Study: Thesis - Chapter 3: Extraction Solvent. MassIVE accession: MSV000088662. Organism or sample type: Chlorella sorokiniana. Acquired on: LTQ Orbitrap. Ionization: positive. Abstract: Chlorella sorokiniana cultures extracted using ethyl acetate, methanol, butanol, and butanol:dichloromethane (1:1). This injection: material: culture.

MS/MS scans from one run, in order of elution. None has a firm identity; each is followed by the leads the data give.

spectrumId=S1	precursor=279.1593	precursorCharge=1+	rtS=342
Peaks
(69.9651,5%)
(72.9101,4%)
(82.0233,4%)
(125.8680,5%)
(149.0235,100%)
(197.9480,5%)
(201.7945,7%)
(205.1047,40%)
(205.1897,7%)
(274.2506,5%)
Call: Likely formula C16H22O4 ([M+H]+, ion C16H23O4+). This scan alone may not settle the call. Estimated probability 0.91.
Chance of each structure for C16H22O4 [M+H]+: Dibutyl phthalate, CCCCOC(=O)c1ccccc1C(=O)OCCCC, p=0.26 | Diisobutyl phthalate, CC(C)COC(=O)c1ccccc1C(=O)OCC(C)C, p=0.05 | Dibutyl terephthalate, CCCCOC(=O)c1ccc(C(=O)OCCCC)cc1, p=0.03 | other, p=0.66

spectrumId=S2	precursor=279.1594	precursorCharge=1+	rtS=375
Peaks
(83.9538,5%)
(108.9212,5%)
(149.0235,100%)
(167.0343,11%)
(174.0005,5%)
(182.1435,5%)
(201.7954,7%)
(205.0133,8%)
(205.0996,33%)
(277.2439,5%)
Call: Likely formula C16H22O4 ([M+H]+, ion C16H23O4+). Class: Benzene and substituted derivatives. This scan alone may not settle the call. Estimated probability 0.81.
Assigned peaks: 167.0343: C8H7O4+ (C8H16 lost)
Chance of each structure for C16H22O4 [M+H]+: Dibutyl phthalate, CCCCOC(=O)c1ccccc1C(=O)OCCCC, p=0.13 | Diisobutyl phthalate, CC(C)COC(=O)c1ccccc1C(=O)OCC(C)C, p=0.03 | other, p=0.84

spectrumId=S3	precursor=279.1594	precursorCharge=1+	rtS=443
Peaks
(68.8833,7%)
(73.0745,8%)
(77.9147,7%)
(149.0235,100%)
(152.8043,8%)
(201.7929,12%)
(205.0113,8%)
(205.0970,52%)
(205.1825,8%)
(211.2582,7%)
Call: Ion formula probably C16H23O4+. This scan alone may not settle the call. Estimated probability 0.63.

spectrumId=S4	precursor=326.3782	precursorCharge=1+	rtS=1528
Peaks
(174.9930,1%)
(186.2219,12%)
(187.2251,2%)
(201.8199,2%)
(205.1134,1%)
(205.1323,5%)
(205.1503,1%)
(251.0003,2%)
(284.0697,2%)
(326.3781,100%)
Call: Tentatively Didecyl-dimethylammonium, CCCCCCCCCC[N+](C)(C)CCCCCCCCCC or a related isomer (C22H48N, [M]+).

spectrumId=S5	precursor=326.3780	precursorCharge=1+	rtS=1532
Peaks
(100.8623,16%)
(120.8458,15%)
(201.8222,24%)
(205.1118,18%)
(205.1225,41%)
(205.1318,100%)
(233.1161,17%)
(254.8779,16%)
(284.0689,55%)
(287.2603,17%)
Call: Ion formula probably C22H48N+. This scan alone may not settle the call. Some main peaks are unassigned, so the spectrum may be mixed.

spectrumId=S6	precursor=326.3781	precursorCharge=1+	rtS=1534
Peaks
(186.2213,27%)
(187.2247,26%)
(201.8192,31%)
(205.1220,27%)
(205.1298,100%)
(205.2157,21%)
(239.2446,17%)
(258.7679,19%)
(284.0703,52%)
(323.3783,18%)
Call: Ion formula probably C22H48N+. This scan alone may not settle the call. Some main peaks are unassigned, so the spectrum may be mixed.

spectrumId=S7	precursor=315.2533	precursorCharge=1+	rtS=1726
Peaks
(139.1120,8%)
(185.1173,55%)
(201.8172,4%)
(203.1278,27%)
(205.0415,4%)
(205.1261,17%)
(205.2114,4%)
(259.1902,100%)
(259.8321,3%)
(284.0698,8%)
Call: Likely formula C18H34O4 ([M+H]+, ion C18H35O4+). Class: Fatty Acyls. This scan alone may not settle the call. Estimated probability 0.90.
Assigned peaks: 259.1902: C14H27O4+ (C4H8 lost) | 203.1278: C10H19O4+ (C8H16 lost) | 185.1173: C10H17O3+ (C8H18O lost) | 139.1120: C9H15O+ (C9H20O3 lost)
Chance of each structure for C18H34O4 [M+H]+: Dibutyl sebacate, CCCCOC(=O)CCCCCCCCC(=O)OCCCC, p=0.23 | 1-O-butyl 10-O-(2-methylpropyl) decanedioate, CCCCOC(=O)CCCCCCCCC(=O)OCC(C)C, p=0.04 | bis(2-methylpropyl) decanedioate, CC(C)COC(=O)CCCCCCCCC(=O)OCC(C)C, p=0.03 | other, p=0.70

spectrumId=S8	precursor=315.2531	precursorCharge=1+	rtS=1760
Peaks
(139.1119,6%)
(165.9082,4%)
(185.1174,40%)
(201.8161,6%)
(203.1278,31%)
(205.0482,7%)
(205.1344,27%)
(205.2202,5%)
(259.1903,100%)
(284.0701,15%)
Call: Tentatively Dibutyl sebacate, CCCCOC(=O)CCCCCCCCC(=O)OCCCC (C18H34O4, [M+H]+). This scan alone may not settle the call. Estimated probability 0.53.
Assigned peaks: 259.1903: C14H27O4+ (C4H8 lost) | 203.1278: C10H19O4+ (C8H16 lost) | 185.1174: C10H17O3+ (C8H18O lost) | 139.1119: C9H15O+ (C9H20O3 lost)
Chance of each structure for C18H34O4 [M+H]+: Dibutyl sebacate, CCCCOC(=O)CCCCCCCCC(=O)OCCCC, p=0.53 | other, p=0.47

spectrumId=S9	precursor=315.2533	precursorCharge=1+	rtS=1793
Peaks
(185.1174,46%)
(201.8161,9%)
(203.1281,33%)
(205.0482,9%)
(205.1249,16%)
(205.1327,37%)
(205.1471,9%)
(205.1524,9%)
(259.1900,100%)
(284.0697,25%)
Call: Composition C18H35O4+; not identified further. Class: Fatty Acyls. This scan alone may not settle the call. Estimated probability 0.92.
Assigned peaks: 259.1900: C14H27O4+ (C4H8 lost) | 203.1281: C10H19O4+ (C8H16 lost) | 185.1174: C10H17O3+ (C8H18O lost)
Chance of each structure for C18H34O4 [M+H]+: Dibutyl sebacate, CCCCOC(=O)CCCCCCCCC(=O)OCCCC, p=0.35 | other, p=0.65

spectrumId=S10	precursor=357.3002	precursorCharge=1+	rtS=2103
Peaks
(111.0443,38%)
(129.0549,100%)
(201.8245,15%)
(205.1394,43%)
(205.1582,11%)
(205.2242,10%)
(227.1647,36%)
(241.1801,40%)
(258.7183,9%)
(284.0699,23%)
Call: By mass alone: 129.0549 C6H9O3+, 111.0443 C6H7O2+.

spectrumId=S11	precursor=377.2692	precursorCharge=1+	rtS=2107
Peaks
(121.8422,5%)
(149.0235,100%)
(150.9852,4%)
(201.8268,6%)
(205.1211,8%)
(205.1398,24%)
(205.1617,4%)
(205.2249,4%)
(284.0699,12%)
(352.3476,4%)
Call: Ion formula probably C23H37O4+. This scan alone may not settle the call. Estimated probability 0.55.

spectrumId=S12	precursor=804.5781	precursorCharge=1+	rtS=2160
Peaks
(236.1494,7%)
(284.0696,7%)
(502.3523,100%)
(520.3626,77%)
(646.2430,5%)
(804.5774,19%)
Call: Likely formula C50H77NO7 ([M+H]+, ion C50H78NO7+). Estimated probability 0.93.
Assigned peaks: 804.5774: C50H78NO7+ precursor | 520.3626: C30H50NO6+ | 502.3523: C30H48NO5+ | 236.1494: C10H22NO5+

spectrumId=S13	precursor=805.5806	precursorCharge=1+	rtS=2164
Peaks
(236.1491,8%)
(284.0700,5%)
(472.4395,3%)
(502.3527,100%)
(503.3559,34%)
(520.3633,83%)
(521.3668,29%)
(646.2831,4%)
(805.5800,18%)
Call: Ion formula probably C50H78NO7+.

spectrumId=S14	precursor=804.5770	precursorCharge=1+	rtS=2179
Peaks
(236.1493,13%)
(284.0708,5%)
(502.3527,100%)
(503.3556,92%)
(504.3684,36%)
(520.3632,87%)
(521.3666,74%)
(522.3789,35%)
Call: Likely formula C50H77NO7 ([M+H]+, ion C50H78NO7+). Estimated probability 0.93.
Assigned peaks: 522.3789: C30H52NO6+ | 520.3632: C30H50NO6+ | 504.3684: C30H50NO5+ | 502.3527: C30H48NO5+ | 236.1493: C10H22NO5+

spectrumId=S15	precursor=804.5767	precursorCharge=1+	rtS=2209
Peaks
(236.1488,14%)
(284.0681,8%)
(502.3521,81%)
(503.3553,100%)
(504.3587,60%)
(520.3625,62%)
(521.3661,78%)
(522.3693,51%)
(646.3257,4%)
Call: Composition C50H78NO7+; not identified further. Estimated probability 0.91.
Assigned peaks: 522.3693: C34H50O4+• | 520.3625: C30H50NO6+ | 504.3587: C34H48O3+• | 502.3521: C30H48NO5+ | 236.1488: C10H22NO5+

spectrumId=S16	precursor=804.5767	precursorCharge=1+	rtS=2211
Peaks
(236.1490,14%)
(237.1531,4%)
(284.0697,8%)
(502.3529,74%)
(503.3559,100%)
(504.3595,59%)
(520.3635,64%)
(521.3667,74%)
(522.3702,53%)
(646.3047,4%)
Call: Composition C50H78NO7+; not identified further. Estimated probability 0.91.
Assigned peaks: 522.3702: C34H50O4+• | 520.3635: C30H50NO6+ | 504.3595: C34H48O3+• | 502.3529: C30H48NO5+ | 236.1490: C10H22NO5+

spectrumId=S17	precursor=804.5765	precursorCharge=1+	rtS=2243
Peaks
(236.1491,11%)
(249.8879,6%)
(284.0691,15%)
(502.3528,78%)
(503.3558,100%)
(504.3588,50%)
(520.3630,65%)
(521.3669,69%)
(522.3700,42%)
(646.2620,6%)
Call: Composition C50H78NO7+; not identified further. Estimated probability 0.91.
Assigned peaks: 522.3700: C34H50O4+• | 520.3630: C30H50NO6+ | 504.3588: C34H48O3+• | 502.3528: C30H48NO5+ | 236.1491: C10H22NO5+

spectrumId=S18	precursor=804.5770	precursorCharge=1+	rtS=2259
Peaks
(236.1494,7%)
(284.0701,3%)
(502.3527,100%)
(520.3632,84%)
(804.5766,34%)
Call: Likely formula C50H77NO7 ([M+H]+, ion C50H78NO7+). This scan alone may not settle the call. Estimated probability 0.90.
Assigned peaks: 804.5766: C50H78NO7+ precursor | 520.3632: C30H50NO6+ | 502.3527: C30H48NO5+ | 236.1494: C10H22NO5+

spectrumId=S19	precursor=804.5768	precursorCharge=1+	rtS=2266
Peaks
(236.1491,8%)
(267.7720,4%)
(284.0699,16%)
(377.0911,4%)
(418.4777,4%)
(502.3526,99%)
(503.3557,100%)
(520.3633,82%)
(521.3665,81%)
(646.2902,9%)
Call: Ion formula probably C50H78NO7+. This scan alone may not settle the call. Estimated probability 0.90.
Assigned peaks: 520.3633: C30H50NO6+ | 502.3526: C30H48NO5+ | 236.1491: C10H22NO5+

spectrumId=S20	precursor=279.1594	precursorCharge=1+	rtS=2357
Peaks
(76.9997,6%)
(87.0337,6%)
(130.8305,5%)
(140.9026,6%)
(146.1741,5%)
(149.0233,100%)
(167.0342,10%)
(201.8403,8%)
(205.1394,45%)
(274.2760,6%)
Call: Likely formula C16H22O4 ([M+H]+, ion C16H23O4+). Class: Benzene and substituted derivatives. This scan alone may not settle the call. Estimated probability 0.91.
Assigned peaks: 167.0342: C8H7O4+ (C8H16 lost)

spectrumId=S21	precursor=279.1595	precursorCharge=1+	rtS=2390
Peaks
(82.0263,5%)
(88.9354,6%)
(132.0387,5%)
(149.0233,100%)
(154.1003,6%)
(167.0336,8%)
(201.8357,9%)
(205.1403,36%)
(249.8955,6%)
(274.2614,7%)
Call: Likely formula C16H22O4 ([M+H]+, ion C16H23O4+). Class: Benzene and substituted derivatives. This scan alone may not settle the call. Estimated probability 0.92.
Assigned peaks: 167.0336: C8H7O4+ (C8H16 lost)
